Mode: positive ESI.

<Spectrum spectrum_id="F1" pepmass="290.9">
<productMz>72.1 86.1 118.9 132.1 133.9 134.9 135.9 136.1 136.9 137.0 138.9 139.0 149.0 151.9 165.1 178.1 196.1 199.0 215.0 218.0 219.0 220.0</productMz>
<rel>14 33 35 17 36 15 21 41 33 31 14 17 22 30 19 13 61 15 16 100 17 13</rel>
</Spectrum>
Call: Likely inorganic or metal-containing ion. This scan alone may not settle the call. Estimated probability 0.78. Observed at 539 s.

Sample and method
Source: Brachypodium distachyon
Mass spectrometer: TripleTOF 6600
Preparation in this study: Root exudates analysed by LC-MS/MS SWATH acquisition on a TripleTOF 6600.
Material: root exudate
Method: LC-MS/MS SWATH, TripleTOF 6600
Dataset: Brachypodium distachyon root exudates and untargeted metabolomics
